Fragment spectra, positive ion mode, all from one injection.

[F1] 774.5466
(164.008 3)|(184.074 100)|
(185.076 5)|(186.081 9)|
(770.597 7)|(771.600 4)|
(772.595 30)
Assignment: Ion formula probably C45H77NO7P+. Likely class: Glycerophospholipids. Retention time: 727 s.

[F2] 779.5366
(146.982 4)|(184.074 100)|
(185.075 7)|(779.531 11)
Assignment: Likely the lipid PC 36:6 (C44H76NO8P, [M+H]+). The selected precursor is its M+1 isotope peak. Retention time: 728 s.

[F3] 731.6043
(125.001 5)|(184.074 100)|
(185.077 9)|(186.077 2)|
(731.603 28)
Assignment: The ion is C41H84N2O6P+. Likely class: Sphingolipids. This scan alone may not settle the call. Retention time: 695 s.

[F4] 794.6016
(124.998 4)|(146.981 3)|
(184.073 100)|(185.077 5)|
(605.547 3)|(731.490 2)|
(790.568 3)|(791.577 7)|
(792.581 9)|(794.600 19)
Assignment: Ion formula probably C46H85NO7P+. Likely class: Glycerophospholipids. Retention time: 702 s.

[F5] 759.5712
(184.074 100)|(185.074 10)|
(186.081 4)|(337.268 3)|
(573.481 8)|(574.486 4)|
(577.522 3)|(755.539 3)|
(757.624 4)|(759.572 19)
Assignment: [M+H]+ of PC 34:2, C42H80NO8P. The selected precursor is its M+1 isotope peak. Retention time: 733 s.

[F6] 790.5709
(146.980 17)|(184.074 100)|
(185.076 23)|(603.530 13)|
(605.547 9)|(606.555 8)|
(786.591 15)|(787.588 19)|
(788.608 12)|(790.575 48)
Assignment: Tentatively the lipid PC O-38:7 (C46H80NO7P, [M+H]+). This scan alone may not settle the call. Retention time: 700 s.

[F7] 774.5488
(124.999 5)|(146.001 3)|
(184.073 100)|(185.076 12)|
(337.276 3)|(585.489 4) C38H65O4+|
(731.510 2)|(772.582 26)|
(774.542 10) C45H77NO7P+ precursor
Assignment: Ion formula probably C45H77NO7P+. Retention time: 733 s.

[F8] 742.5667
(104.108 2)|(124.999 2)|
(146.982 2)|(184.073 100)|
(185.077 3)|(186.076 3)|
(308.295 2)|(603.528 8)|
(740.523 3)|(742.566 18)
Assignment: Ranked ion formulas (unconfirmed): C40H82NNaO7P+, score 0.18. Retention time: 706 s.

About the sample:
Organism or sample type: Homo sapiens
Acquired on: maXis
Run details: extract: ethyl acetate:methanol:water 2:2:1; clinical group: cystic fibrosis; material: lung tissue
Study: Cystic Fibrosis Human lung tissue
